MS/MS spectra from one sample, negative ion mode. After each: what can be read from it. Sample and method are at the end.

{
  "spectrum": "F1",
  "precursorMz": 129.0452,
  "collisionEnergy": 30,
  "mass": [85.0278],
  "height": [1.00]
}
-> Ion formula probably C8H5N2-. Much of the strong signal is not assigned to this ion. The spectrum may be mixed. Eluted at 1.8 min.

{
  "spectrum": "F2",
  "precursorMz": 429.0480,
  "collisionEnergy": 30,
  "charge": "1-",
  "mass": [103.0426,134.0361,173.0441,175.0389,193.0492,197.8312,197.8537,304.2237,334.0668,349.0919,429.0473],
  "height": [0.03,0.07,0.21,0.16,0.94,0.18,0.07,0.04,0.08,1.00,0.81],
  "annotation": ["","","C7H9O5-","C10H7O3-","C10H9O4-","","","","","","C17H17O11S- precursor"]
}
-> Ion C17H17O11S-, likely [M-H]- of C17H18O11S; structure open. Class: Cinnamic acids and derivatives. (p = 0.96). Eluted at 1.8 min.
Structure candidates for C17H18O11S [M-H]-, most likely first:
COc1cc(C=CC(=O)OC2CC3(O)CC(OC3=O)C2O)ccc1OS(=O)(=O)O (in silico), p=0.13
COc1cc(C=CC(=O)OC2C(O)CC3(O)CC2OC3=O)ccc1OS(=O)(=O)O (in silico), p=0.04
COc1cc(C=CC(=O)OC2CC(C(=O)O)=CC(O)C2OS(=O)(=O)O)ccc1O (in silico), p=0.03
something else, p=0.80

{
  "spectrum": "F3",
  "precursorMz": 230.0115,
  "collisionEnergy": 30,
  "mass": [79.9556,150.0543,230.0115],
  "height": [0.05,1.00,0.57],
  "annotation": ["","C8H8NO2-","C8H8NO5S- precursor"]
}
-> Likely Paracetamol sulfate, CC(=O)Nc1ccc(OS(=O)(=O)O)cc1 or a close isomer (C8H9NO5S, [M-H]-). Class: Organic sulfuric acids and derivatives. (p = 0.84). Eluted at 1.8 min.
Structure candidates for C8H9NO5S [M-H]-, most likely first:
Paracetamol sulfate, CC(=O)Nc1ccc(OS(=O)(=O)O)cc1, p=0.48
something else, p=0.52

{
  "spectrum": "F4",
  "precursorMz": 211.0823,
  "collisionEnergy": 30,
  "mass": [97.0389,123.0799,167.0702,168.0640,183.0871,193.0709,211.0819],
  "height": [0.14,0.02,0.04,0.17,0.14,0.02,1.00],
  "annotation": ["C4H5N2O-","C6H9N3-•","","","C7H11N4O2-","C8H9N4O2-","C8H11N4O3- precursor"]
}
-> Ion C8H11N4O3-, likely [M-H]- of C8H12N4O3; structure open. (p = 0.99). Eluted at 1.9 min.
Structure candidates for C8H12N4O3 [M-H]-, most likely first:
CN(C=O)c1c(N)n(C)c(=O)n(C)c1=O, p=0.30
8-hydroxy-1,3,7-trimethyl-8,9-dihydropurine-2,6-dione, CN1c2c(n(C)c(=O)n(C)c2=O)NC1O, p=0.04
something else, p=0.66

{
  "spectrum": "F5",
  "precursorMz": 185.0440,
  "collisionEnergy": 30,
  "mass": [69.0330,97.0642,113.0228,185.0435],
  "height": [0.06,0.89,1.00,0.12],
  "annotation": ["C4H5O-","C6H9O-","C5H5O3-","C8H9O5- precursor"]
}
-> Ion C8H9O5-, likely [M-H]- of C8H10O5; structure open. (p = 0.85). Eluted at 1.9 min.
Structure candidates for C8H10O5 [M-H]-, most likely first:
3-(2,6-dioxooxan-3-yl)propanoic acid, O=C(O)CCC1CCC(=O)OC1=O, p=0.16
something else, p=0.84

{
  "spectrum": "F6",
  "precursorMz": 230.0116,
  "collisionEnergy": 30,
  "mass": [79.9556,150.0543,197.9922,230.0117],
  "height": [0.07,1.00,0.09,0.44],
  "annotation": ["","C8H8NO2-","","C8H8NO5S- precursor"]
}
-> [M-H]- of C8H9NO5S; best candidate, uncertain: Paracetamol sulfate, CC(=O)Nc1ccc(OS(=O)(=O)O)cc1. Class: Organic sulfuric acids and derivatives. (p = 0.56). Eluted at 2.0 min.
Structure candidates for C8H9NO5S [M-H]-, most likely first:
Paracetamol sulfate, CC(=O)Nc1ccc(OS(=O)(=O)O)cc1, p=0.56
something else, p=0.44

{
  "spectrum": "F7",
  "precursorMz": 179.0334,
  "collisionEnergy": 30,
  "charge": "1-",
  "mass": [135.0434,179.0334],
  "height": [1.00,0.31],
  "annotation": ["C8H7O2-","C9H7O4- precursor"]
}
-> Ion C9H7O4-, likely [M-H]- of C9H8O4; structure open. This scan alone may not settle the call. (p = 0.80). Eluted at 2.0 min.
Structure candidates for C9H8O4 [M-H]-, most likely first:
Caffeic acid, O=C(O)C=Cc1ccc(O)c(O)c1, p=0.28
2,3-Dihydroxycinnamic acid, O=C(O)C=Cc1cccc(O)c1O, p=0.04
COC(=O)c1ccc(C(=O)O)cc1, p=0.03
something else, p=0.65

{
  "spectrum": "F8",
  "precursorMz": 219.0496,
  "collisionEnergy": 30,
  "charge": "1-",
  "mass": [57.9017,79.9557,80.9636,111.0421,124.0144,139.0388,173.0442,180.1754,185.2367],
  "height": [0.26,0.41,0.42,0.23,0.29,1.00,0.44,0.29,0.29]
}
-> Ion formula C8H11O7-; adduct and structure open. This scan alone may not settle the call. Eluted at 2.0 min.

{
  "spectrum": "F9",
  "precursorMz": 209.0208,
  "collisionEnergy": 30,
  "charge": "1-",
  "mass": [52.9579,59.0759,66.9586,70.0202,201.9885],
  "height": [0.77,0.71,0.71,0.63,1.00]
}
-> Ion formula C7H10ClO5-; adduct and structure open. Another ion of the same compound would help confirm this. Eluted at 2.0 min.

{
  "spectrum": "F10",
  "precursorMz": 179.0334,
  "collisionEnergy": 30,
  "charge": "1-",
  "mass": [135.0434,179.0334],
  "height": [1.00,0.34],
  "annotation": ["C8H7O2-","C9H7O4- precursor"]
}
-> Ion C9H7O4-, likely [M-H]- of C9H8O4; structure open. This scan alone may not settle the call. (p = 0.80). Eluted at 2.0 min.
Structure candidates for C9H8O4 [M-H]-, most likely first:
Caffeic acid, O=C(O)C=Cc1ccc(O)c(O)c1, p=0.28
2,3-Dihydroxycinnamic acid, O=C(O)C=Cc1cccc(O)c1O, p=0.04
COC(=O)c1ccc(C(=O)O)cc1, p=0.03
something else, p=0.65

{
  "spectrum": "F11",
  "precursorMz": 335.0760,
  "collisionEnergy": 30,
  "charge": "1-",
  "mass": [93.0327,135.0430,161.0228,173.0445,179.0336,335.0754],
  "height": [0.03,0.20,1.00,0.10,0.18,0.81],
  "annotation": ["","C8H7O2-","C9H5O3-","C7H9O5-","C9H7O4-","C16H15O8- precursor"]
}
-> Ion C16H15O8-, likely [M-H]- of C16H16O8; structure open. Class: Cinnamic acids and derivatives. (p = 0.87). Eluted at 2.1 min.
Structure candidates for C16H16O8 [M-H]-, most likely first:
3-Caffeoylquinic acid lactone, O=C(C=Cc1ccc(O)c(O)c1)OC1CC2(O)CC(OC2=O)C1O, p=0.10
4-Caffeoyl-1,5-quinide, O=C(C=Cc1ccc(O)c(O)c1)OC1C(O)CC2(O)CC1OC2=O, p=0.09
4-o-caffeoylshikimic acid, O=C(C=Cc1ccc(O)c(O)c1)OC1C(O)C=C(C(=O)O)CC1O, p=0.04
Dactylifric acid, O=C(C=Cc1ccc(O)c(O)c1)OC1C=C(C(=O)O)CC(O)C1O, p=0.04
O=C(C=Cc1ccc(O)c(O)c1)OC1CC2(O)CC(O)C1OC2=O, p=0.03
something else, p=0.70

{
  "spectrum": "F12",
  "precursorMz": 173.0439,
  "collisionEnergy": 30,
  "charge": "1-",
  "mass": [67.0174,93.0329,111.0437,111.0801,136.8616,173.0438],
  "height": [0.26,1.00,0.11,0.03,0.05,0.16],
  "annotation": ["C4H3O-","C6H5O-","C6H7O2-","","","C7H9O5- precursor"]
}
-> [M-H]- of C7H10O5; best candidate, uncertain: shikimic acid, O=C(O)C1=CC(O)C(O)C(O)C1. (p = 0.53). Eluted at 2.1 min.
Structure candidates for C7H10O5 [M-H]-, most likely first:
shikimic acid, O=C(O)C1=CC(O)C(O)C(O)C1, p=0.53
4,5,6-trihydroxycyclohex-2-ene-1-carboxylic acid, O=C(O)C1C=CC(O)C(O)C1O, p=0.08
something else, p=0.39

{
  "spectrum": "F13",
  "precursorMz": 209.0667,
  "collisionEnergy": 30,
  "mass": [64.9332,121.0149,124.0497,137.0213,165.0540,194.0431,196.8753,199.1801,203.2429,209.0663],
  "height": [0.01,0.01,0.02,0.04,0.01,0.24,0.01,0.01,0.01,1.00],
  "annotation": ["","C4HN4O-","C5H6N3O-","C5H3N3O2-•","","C7H6N4O3-•","","","","C8H9N4O3- precursor"]
}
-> [M-H]- of C8H10N4O3, probably 1,3,7-trimethyluric acid, Cn1c(=O)c2c(nc(O)n2C)n(C)c1=O. Class: Imidazopyrimidines. (p = 0.74) The spectrum may be mixed. Eluted at 2.1 min.
Structure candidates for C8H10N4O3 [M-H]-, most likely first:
1,3,7-trimethyluric acid, Cn1c(=O)c2c(nc(O)n2C)n(C)c1=O, p=0.74
1,7,9-trimethyl-3H-purine-2,6,8-trione, Cn1c(=O)[nH]c2c(c1=O)n(C)c(=O)n2C, p=0.04
1,3,9-trimethyluric acid, Cn1c(=O)c2[nH]c(=O)n(C)c2n(C)c1=O, p=0.03
something else, p=0.19

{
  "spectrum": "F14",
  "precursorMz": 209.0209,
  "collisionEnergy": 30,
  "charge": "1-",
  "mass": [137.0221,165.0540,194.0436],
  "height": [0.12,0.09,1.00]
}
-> Ion formula probably C7H10ClO5-. Another ion of the same compound would help confirm this. Eluted at 2.1 min.

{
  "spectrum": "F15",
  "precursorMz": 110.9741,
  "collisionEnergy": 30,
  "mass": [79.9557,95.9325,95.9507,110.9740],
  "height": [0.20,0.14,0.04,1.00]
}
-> Likely inorganic or metal-containing ion. (p = 0.80). Eluted at 2.1 min.

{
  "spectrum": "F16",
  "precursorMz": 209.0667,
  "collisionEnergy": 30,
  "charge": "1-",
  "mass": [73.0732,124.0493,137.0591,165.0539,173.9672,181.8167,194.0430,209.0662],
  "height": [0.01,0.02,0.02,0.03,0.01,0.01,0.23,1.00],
  "annotation": ["","C5H6N3O-","","C7H7N3O2-•","","","C7H6N4O3-•","C8H9N4O3- precursor"]
}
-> [M-H]- of C8H10N4O3, probably 1,3,7-trimethyluric acid, Cn1c(=O)c2c(nc(O)n2C)n(C)c1=O. Class: Imidazopyrimidines. (p = 0.72). Eluted at 2.2 min.
Structure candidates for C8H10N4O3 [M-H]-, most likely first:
1,3,7-trimethyluric acid, Cn1c(=O)c2c(nc(O)n2C)n(C)c1=O, p=0.72
1,7,9-trimethyl-3H-purine-2,6,8-trione, Cn1c(=O)[nH]c2c(c1=O)n(C)c(=O)n2C, p=0.04
1,3,9-trimethyluric acid, Cn1c(=O)c2[nH]c(=O)n(C)c2n(C)c1=O, p=0.03
something else, p=0.21

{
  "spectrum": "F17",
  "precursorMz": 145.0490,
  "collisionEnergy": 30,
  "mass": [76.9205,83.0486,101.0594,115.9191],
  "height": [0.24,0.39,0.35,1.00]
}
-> Ion formula C6H9O4-; adduct and structure open. Much of the strong signal is not assigned to this ion. The spectrum may be mixed. Eluted at 2.3 min.

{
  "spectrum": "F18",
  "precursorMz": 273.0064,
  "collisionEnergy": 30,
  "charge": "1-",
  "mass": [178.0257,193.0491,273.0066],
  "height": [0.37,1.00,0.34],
  "annotation": ["C9H6O4-•","C10H9O4-","C10H9O7S- precursor"]
}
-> Ion C10H9O7S-, likely [M-H]- of C10H10O7S; structure open. (p = 0.88). Eluted at 2.3 min.
Structure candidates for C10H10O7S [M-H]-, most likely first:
ferulic acid 4-sulfate, COc1cc(C=CC(=O)O)ccc1OS(=O)(=O)O, p=0.35
methyl 3-(3-hydroxy-4-sulfooxyphenyl)prop-2-enoate, COC(=O)C=Cc1ccc(OS(=O)(=O)O)c(O)c1, p=0.12
methyl 3-(4-hydroxy-3-sulfooxyphenyl)prop-2-enoate, COC(=O)C=Cc1ccc(O)c(OS(=O)(=O)O)c1, p=0.07
Isoferulic acid 3-sulfate, COc1ccc(C=CC(=O)O)cc1OS(=O)(=O)O, p=0.06
something else, p=0.40

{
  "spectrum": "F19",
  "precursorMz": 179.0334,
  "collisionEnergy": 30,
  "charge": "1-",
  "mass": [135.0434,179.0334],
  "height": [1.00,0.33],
  "annotation": ["C8H7O2-","C9H7O4- precursor"]
}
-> Ion C9H7O4-, likely [M-H]- of C9H8O4; structure open. This scan alone may not settle the call. (p = 0.91). Eluted at 2.3 min.
Structure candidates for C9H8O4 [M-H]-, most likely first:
Caffeic acid, O=C(O)C=Cc1ccc(O)c(O)c1, p=0.31
Umbellic acid, O=C(O)C=Cc1ccc(O)cc1O, p=0.05
2,5-Dihydroxycinnamic acid, O=C(O)C=Cc1cc(O)ccc1O, p=0.03
2,3-Dihydroxycinnamic acid, O=C(O)C=Cc1cccc(O)c1O, p=0.03
something else, p=0.58

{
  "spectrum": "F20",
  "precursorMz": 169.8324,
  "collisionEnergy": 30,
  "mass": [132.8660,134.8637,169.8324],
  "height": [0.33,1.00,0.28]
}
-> Likely inorganic or metal-containing ion. This scan alone may not settle the call. (p = 0.78). Eluted at 2.4 min.

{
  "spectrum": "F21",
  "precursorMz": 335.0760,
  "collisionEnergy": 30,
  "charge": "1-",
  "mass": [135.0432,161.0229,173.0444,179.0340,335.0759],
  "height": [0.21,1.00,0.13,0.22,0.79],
  "annotation": ["C8H7O2-","C9H5O3-","C7H9O5-","C9H7O4-","C16H15O8- precursor"]
}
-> Ion C16H15O8-, likely [M-H]- of C16H16O8; structure open. Class: Cinnamic acids and derivatives. (p = 0.87). Eluted at 2.4 min.
Structure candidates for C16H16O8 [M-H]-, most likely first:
3-Caffeoylquinic acid lactone, O=C(C=Cc1ccc(O)c(O)c1)OC1CC2(O)CC(OC2=O)C1O, p=0.10
4-Caffeoyl-1,5-quinide, O=C(C=Cc1ccc(O)c(O)c1)OC1C(O)CC2(O)CC1OC2=O, p=0.09
4-o-caffeoylshikimic acid, O=C(C=Cc1ccc(O)c(O)c1)OC1C(O)C=C(C(=O)O)CC1O, p=0.04
Dactylifric acid, O=C(C=Cc1ccc(O)c(O)c1)OC1C=C(C(=O)O)CC(O)C1O, p=0.04
O=C(C=Cc1ccc(O)c(O)c1)OC1CC2(O)CC(O)C1OC2=O, p=0.03
something else, p=0.70

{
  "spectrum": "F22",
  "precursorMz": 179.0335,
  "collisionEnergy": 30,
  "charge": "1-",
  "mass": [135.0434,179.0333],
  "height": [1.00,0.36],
  "annotation": ["C8H7O2-","C9H7O4- precursor"]
}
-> Ion C9H7O4-, likely [M-H]- of C9H8O4; structure open. This scan alone may not settle the call. (p = 0.91). Eluted at 2.4 min.
Structure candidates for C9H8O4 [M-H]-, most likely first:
Caffeic acid, O=C(O)C=Cc1ccc(O)c(O)c1, p=0.31
Umbellic acid, O=C(O)C=Cc1ccc(O)cc1O, p=0.05
2,5-Dihydroxycinnamic acid, O=C(O)C=Cc1cc(O)ccc1O, p=0.03
2,3-Dihydroxycinnamic acid, O=C(O)C=Cc1cccc(O)c1O, p=0.03
something else, p=0.58

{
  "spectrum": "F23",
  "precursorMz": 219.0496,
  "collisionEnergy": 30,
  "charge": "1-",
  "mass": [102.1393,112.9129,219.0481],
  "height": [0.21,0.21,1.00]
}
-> Ion formula probably C8H11O7-. This scan alone may not settle the call. Eluted at 2.4 min.

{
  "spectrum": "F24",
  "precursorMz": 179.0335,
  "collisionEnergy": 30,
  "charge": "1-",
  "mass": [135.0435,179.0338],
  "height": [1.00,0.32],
  "annotation": ["C8H7O2-","C9H7O4- precursor"]
}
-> Ion C9H7O4-, likely [M-H]- of C9H8O4; structure open. This scan alone may not settle the call. (p = 0.91). Eluted at 2.4 min.
Structure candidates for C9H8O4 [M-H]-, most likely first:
Caffeic acid, O=C(O)C=Cc1ccc(O)c(O)c1, p=0.31
Umbellic acid, O=C(O)C=Cc1ccc(O)cc1O, p=0.05
2,5-Dihydroxycinnamic acid, O=C(O)C=Cc1cc(O)ccc1O, p=0.03
2,3-Dihydroxycinnamic acid, O=C(O)C=Cc1cccc(O)c1O, p=0.03
something else, p=0.58

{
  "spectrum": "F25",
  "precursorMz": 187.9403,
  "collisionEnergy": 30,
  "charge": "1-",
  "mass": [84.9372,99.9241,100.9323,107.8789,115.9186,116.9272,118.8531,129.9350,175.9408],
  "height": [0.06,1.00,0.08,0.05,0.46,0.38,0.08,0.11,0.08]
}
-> Likely inorganic or metal-containing ion. (p = 0.80). Eluted at 2.5 min.

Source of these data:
Sample origin: Homo sapiens
Mass spectrometer: Thermo Q Exactive Plus Orbitrap
Study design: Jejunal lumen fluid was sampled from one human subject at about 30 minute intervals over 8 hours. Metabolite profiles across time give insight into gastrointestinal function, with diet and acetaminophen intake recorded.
This injection: material: jejunum lumen supernatant; time: time point 16; method: HILIC, negative mode; factor: Time point 16
Data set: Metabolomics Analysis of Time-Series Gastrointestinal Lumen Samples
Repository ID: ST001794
